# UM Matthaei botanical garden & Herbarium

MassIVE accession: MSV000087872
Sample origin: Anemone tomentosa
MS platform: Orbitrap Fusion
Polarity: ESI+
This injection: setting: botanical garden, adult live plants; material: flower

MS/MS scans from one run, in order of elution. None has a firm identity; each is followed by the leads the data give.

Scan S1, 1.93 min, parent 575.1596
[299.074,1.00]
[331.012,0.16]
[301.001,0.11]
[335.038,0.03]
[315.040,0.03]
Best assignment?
Best ion formula, uncertain: C22H32NaO16+. A better scan would help confirm this.

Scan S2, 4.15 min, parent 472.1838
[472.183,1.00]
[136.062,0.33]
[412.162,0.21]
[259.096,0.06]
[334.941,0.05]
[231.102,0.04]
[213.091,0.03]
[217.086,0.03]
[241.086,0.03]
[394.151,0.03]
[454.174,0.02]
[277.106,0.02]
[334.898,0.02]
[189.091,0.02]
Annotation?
Fragments with one fitting formula: 136.062 C5H6N5+. Tentative formulas, best first: C22H26N5O7+ 0.13.

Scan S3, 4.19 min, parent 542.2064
[211.097,1.00] C11H15O4+
[209.081,0.24] C11H13O4+
[193.086,0.24] C11H13O3+
[177.055,0.05] C10H9O3+
[181.086,0.03]
[223.043,0.03]
[167.071,0.03]
[334.922,0.02]
Annotation?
Best ion formula, uncertain: C25H36NO10S+. (p = 0.83)

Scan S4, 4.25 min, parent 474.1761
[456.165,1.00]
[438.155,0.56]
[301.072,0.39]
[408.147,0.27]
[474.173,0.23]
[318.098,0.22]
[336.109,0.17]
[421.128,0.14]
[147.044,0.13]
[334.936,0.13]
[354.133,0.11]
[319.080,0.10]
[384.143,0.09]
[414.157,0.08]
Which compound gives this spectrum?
Best ion formula, uncertain: C24H28NO9+.

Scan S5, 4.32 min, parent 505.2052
[505.205,1.00] C24H34NaO10+ (precursor)
[205.048,0.18] C9H10NaO4+
[193.050,0.13] C10H9O4+
[334.910,0.07]
[151.039,0.05] C8H7O3+
[430.159,0.03]
[227.942,0.02]
[119.041,0.02]
[183.879,0.02]
Best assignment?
Best ion formula, uncertain: C24H34NaO10+. (p = 0.72)

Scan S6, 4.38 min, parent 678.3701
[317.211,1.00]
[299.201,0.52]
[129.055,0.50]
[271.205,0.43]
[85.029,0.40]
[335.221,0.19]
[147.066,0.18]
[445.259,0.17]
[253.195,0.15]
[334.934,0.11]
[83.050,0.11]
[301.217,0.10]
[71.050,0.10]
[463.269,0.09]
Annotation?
Likely formula C32H52O14 ([M+NH4]+, ion C32H56NO14+).

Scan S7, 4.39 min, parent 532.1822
[147.044,1.00] C9H7O2+
[514.171,0.57] C26H28NO10+ (H2O lost)
[466.151,0.45] C25H24NO8+ (CH6O3 lost)
[496.161,0.22] C26H26NO9+ (2 H2O lost)
[394.114,0.21] C18H20NO9+ (C8H10O2 lost)
[412.140,0.18] C22H22NO7+ (C4H8O4 lost)
[315.086,0.18]
[434.161,0.17] C25H24NO6+ (CH6O5 lost)
[422.159,0.17] C21H26O9+•
[368.150,0.14] C21H22NO5+ (C5H8O6 lost)
[334.851,0.12]
[376.102,0.11] C15H20O11+•
[405.133,0.10]
[302.104,0.10] C16H16NO5+
What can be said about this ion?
Best ion formula, uncertain: C26H30NO11+. (p = 0.87)

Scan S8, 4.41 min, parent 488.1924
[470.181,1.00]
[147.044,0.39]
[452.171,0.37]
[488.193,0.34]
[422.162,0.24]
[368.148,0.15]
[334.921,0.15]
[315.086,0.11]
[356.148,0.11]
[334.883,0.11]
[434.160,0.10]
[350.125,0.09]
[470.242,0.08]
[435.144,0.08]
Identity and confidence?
Best ion formula, uncertain: C25H30NO9+. This ion alone may not settle the call.

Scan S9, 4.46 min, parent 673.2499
[151.039,1.00] C8H7O3+
[219.102,0.17] C13H15O3+
[169.050,0.13] C8H9O4+
[313.091,0.09]
[295.082,0.08] C14H15O7+
[673.246,0.06] C34H41O14+ (precursor)
[538.315,0.03]
[198.884,0.03]
[576.745,0.03]
Best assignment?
Tentatively COc1cc(C(=O)OCC2OC(OCC3C(CO)Cc4cc(OC)c(O)cc4C3c3ccc(O)c(OC)c3)C(O)C(O)C2O)ccc1O or a related isomer (C34H40O14, [M+H]+). Class: Lignan glycosides. (p = 0.51).
Structure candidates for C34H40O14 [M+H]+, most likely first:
31% COc1cc(C(=O)OCC2OC(OCC3C(CO)Cc4cc(OC)c(O)cc4C3c3ccc(O)c(OC)c3)C(O)C(O)C2O)ccc1O
10% Saccharumoside A, COc1cc(C(=O)OCC2OC(Oc3ccc(C4Oc5c(OC)cc(CCCO)cc5C4CO)cc3OC)C(O)C(O)C2O)ccc1O
9% COc1cc(OC2OC(COC(=O)c3ccc(O)c(OC)c3)C(O)C(O)C2O)cc(C2Oc3c(OC)cc(CCCO)cc3C2CO)c1
50% not listed

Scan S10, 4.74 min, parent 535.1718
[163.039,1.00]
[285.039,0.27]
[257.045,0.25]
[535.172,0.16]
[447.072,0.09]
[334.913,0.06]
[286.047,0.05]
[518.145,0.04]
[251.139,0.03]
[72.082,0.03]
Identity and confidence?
Unknown.

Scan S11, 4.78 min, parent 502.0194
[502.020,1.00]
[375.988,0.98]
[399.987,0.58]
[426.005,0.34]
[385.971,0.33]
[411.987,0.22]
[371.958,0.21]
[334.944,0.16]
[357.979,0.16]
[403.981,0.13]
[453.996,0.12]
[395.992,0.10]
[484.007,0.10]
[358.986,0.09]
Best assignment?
Reads as inorganic or metal-containing ion. (p = 0.65)

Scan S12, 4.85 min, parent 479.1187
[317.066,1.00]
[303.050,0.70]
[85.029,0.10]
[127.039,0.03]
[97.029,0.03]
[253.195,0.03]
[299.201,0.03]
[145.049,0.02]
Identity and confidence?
Composition C22H23O12+; not identified further.

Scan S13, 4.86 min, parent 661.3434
[317.211,1.00]
[299.201,0.95] C20H27O2+
[271.206,0.68]
[85.029,0.28] C4H5O2+
[253.195,0.23] C19H25+
[129.055,0.21] C6H9O3+
[335.222,0.20] C20H31O4+
[243.138,0.13] C16H19O2+
[261.185,0.12]
[289.216,0.12]
[147.065,0.10] C6H11O4+
[259.169,0.08] C17H23O2+
[71.050,0.06] C4H7O+
[83.050,0.04] C5H7O+
What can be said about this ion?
Likely formula C32H52O14 ([M+H]+, ion C32H53O14+). Class: Prenol lipids. (p = 0.97)

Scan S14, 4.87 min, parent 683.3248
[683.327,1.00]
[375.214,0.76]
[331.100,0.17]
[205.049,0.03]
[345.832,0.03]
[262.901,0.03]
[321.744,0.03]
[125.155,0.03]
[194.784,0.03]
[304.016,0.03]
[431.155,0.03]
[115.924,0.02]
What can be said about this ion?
Best ion formula, uncertain: C32H52NaO14+.

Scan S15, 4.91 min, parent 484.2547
[211.097,1.00] C11H15O4+
[209.081,0.23]
[193.087,0.15] C11H13O3+
[181.085,0.04]
[170.096,0.03]
[177.054,0.03]
[77.926,0.02]
[129.950,0.02]
[71.904,0.02]
[56.912,0.02]
Identity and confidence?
Best ion formula, uncertain: C24H38NO9+. A better scan would help confirm this. (p = 0.81)

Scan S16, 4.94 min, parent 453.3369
[453.336,1.00] C30H45O3+ (precursor)
[201.164,0.88] C15H21+
[435.325,0.67]
[189.164,0.65] C14H21+
[187.148,0.60] C14H19+
[407.331,0.52]
[119.086,0.47] C9H11+
[203.180,0.45] C15H23+
[247.169,0.37]
[175.148,0.33] C13H19+
[161.133,0.32] C12H17+
[95.086,0.25] C7H11+
[147.117,0.25] C11H15+
[111.081,0.25] C7H11O+
Which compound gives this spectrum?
Tentatively C=C(C)C1CCC2(C(=O)O)CCC3(C)C(CCC4C5(C)CCC(=O)C(C)(C)C5C(O)CC43C)C12 or a related isomer (C30H46O4, [M+H-H2O]+). Class: Prenol lipids. (p = 0.54).
Structure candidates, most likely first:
17% C=C(C)C1CCC2(C(=O)O)CCC3(C)C(CCC4C5(C)CCC(=O)C(C)(C)C5C(O)CC43C)C12 as [M+H-H2O]+
4% CC(C)C1C2CC3(CCC4(C)C(=CCC5C6(C)CCC(=O)C(C)(C)C6CCC54C)C13)C(=O)O2 as [M+H]+
79% not listed

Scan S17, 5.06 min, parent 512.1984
[204.087,1.00] C8H14NO5+
[138.055,0.99] C7H8NO2+
[168.066,0.70] C8H10NO3+
[186.076,0.58] C8H12NO4+
[126.055,0.19] C6H8NO2+
[85.029,0.19] C4H5O2+
[144.066,0.16] C6H10NO3+
[334.900,0.14]
[71.050,0.10] C4H7O+
[129.055,0.09] C6H9O3+
[334.953,0.06]
[63.887,0.04]
What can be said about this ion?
Tentatively globo-H, CC(=O)NC1C(O)OC(CO)C(O)C1OC1OC(CO)C(O)C(O)C1OC1OC(C)C(O)C(O)C1O or a related isomer (C20H35NO15, [M+H-H2O]+). Class: Organooxygen compounds. (p = 0.52).
Structure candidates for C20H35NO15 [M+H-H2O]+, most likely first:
31% globo-H, CC(=O)NC1C(O)OC(CO)C(O)C1OC1OC(CO)C(O)C(O)C1OC1OC(C)C(O)C(O)C1O
8% Glycan Le-X Trisaccharide, CC(=O)NC1C(O)OC(CO)C(OC2OC(CO)C(O)C(O)C2O)C1OC1OC(C)C(O)C(O)C1O
6% Glycan Le-A Trisaccharide, CC(=O)NC1C(O)OC(CO)C(OC2OC(C)C(O)C(O)C2O)C1OC1OC(CO)C(O)C(O)C1O
55% not listed

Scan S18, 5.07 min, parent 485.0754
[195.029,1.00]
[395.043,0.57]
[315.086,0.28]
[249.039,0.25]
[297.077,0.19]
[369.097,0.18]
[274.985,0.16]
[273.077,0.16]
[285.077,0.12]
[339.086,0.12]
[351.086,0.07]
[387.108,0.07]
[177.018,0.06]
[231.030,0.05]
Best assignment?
Likely formula C20H20O12S ([M+H]+, ion C20H21O12S+).

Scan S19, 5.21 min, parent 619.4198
[437.342,1.00] C30H45O2+ (C6H14O6 lost)
[203.180,0.76] C15H23+
[85.029,0.66] C4H5O2+
[409.347,0.56]
[189.164,0.49] C14H21+
[201.164,0.47] C15H21+
[95.050,0.41] C6H7O+
[149.133,0.39] C11H17+
[129.055,0.35] C6H9O3+
[455.352,0.34]
[177.164,0.28] C13H21+
[207.174,0.27] C14H23O+
[71.050,0.25] C4H7O+
[215.180,0.23] C16H23+
What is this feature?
Tentatively CC1OC(OC2CCC3(C)C(CCC4(C)C3CC=C3C5CC(C)(C)CCC5(C(=O)O)CCC34C)C2(C)CO)C(O)C(O)C1O or a related isomer (C36H58O8, [M+H]+). Class: Prenol lipids. (p = 0.51).
Structure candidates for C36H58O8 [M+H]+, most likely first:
8% CC1OC(OC2CCC3(C)C(CCC4(C)C3CC=C3C5CC(C)(C)CCC5(C(=O)O)CCC34C)C2(C)CO)C(O)C(O)C1O
6% CC1OC(OC(=O)C23CCC(C)(C)CC2C2=CCC4C5(C)CCC(O)C(C)(CO)C5CCC4(C)C2(C)CC3)C(O)C(O)C1O (in silico)
5% CC(O)C(O)C(O)C(O)C1OCC2(C)C(CCC3(C)C2CCC2(C)C3CC=C3C4CC(C)(C)CCC4(C(=O)O)CCC32C)O1
81% not listed

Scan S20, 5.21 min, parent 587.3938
[437.342,1.00]
[203.180,0.92] C15H23+
[189.164,0.54] C14H21+
[201.164,0.47] C15H21+
[85.029,0.37] C4H5O2+
[109.102,0.32] C8H13+
[149.132,0.29] C11H17+
[177.164,0.25] C13H21+
[207.174,0.24] C14H23O+
[247.169,0.23]
[129.055,0.22] C6H9O3+
[215.179,0.22] C16H23+
[409.346,0.22]
[95.086,0.22] C7H11+
What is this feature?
Composition C35H55O7+; not identified further. Class: Prenol lipids. (p = 0.92).
Structure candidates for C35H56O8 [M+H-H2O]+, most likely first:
30% Cauloside A, CC1(C)CCC2(C(=O)O)CCC3(C)C(=CCC4C5(C)CCC(OC6OCC(O)C(O)C6O)C(C)(CO)C5CCC43C)C2C1
70% not listed

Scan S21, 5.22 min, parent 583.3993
[583.400,1.00] C36H55O6+ (precursor)
[203.179,0.97] C15H23+
[189.164,0.62] C14H21+
[409.346,0.34]
[201.164,0.33] C15H21+
[437.342,0.24]
[175.148,0.23] C13H19+
[177.164,0.22] C13H21+
[149.133,0.21] C11H17+
[187.148,0.20] C14H19+
[95.086,0.18] C7H11+
[537.394,0.18] C35H53O4+ (CH2O2 lost)
[109.102,0.17] C8H13+
[205.159,0.17] C14H21O+
Annotation?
Best ion formula, uncertain: C36H55O6+. Class: Prenol lipids. (p = 0.78)

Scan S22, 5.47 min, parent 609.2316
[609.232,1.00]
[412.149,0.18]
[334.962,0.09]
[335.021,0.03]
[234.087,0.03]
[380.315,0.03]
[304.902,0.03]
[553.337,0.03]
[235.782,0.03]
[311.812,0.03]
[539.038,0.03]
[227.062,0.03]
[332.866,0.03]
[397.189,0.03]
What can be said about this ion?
Best ion formula, uncertain: C31H38NaO11+.

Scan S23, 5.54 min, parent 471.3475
[111.081,1.00] C7H11O+
[201.164,0.75] C15H21+
[425.341,0.70]
[453.335,0.61]
[203.180,0.57] C15H23+
[471.349,0.54] C30H47O4+ (precursor)
[189.164,0.49] C14H21+
[407.331,0.48] C29H43O+ (CH2O2 + H2O lost)
[219.174,0.46]
[149.132,0.44] C11H17+
[119.086,0.41] C9H11+
[207.175,0.40] C14H23O+
[147.117,0.39] C11H15+
[161.133,0.39] C12H17+
What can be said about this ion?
Likely formula C30H46O4 ([M+H]+, ion C30H47O4+). (p = 0.88).
Structure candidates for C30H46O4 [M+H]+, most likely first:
11% C=C(C)C1CCC2(C(=O)O)CCC3(C)C(CCC4C5(C)CCC(=O)C(C)(C)C5C(O)CC43C)C12
89% not listed

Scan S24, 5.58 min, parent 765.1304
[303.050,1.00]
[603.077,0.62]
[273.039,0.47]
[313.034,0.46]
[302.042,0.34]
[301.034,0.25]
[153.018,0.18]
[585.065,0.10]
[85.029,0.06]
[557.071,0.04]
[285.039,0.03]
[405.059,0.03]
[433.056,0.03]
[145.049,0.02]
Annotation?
Likely formula C36H28O19 ([M+H]+, ion C36H29O19+).

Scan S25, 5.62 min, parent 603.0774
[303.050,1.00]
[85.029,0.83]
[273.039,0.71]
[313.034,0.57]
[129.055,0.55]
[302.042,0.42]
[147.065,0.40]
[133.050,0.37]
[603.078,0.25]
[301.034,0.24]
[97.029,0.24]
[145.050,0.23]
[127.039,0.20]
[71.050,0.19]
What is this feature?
Best ion formula, uncertain: C30H19O14+.

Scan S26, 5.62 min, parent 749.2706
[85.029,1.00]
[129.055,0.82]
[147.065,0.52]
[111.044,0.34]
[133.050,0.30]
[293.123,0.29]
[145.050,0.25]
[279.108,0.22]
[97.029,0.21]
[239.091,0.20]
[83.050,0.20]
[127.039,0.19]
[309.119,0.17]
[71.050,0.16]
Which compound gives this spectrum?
Fragments with one fitting formula: 133.050 C5H9O4+, 129.055 C6H9O3+, 127.039 C6H7O3+, 111.044 C6H7O2+, 97.029 C5H5O2+, 85.029 C4H5O2+, 83.050 C5H7O+, 71.050 C4H7O+.

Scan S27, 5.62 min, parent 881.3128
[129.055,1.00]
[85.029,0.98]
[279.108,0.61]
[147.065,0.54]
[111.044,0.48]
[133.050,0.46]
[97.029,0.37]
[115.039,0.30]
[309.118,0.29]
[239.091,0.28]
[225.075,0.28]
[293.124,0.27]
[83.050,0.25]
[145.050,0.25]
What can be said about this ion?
Fragments with one fitting formula: 129.055 C6H9O3+, 115.039 C5H7O3+, 111.044 C6H7O2+, 97.029 C5H5O2+, 85.029 C4H5O2+, 83.050 C5H7O+.

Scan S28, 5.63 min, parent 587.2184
[85.029,1.00] C4H5O2+
[129.055,0.72] C6H9O3+
[147.065,0.36] C6H11O4+
[111.044,0.27] C6H7O2+
[71.050,0.27] C4H7O+
[279.108,0.27] C11H19O8+
[239.091,0.23] C12H15O5+
[115.039,0.20] C5H7O3+
[293.124,0.19] C12H21O8+
[133.050,0.16] C5H9O4+
[83.050,0.16] C5H7O+
[97.029,0.16] C5H5O2+
[225.076,0.14] C11H13O5+
[243.087,0.13] C11H15O6+
Identity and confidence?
Best ion formula, uncertain: C23H39O17+. Class: Organooxygen compounds. (p = 0.65)

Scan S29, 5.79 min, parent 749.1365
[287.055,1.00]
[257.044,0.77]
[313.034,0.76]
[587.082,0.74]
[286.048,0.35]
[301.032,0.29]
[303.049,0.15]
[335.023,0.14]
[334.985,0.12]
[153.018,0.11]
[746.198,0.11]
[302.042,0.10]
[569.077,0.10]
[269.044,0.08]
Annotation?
Likely formula C36H28O18 ([M+H]+, ion C36H29O18+).
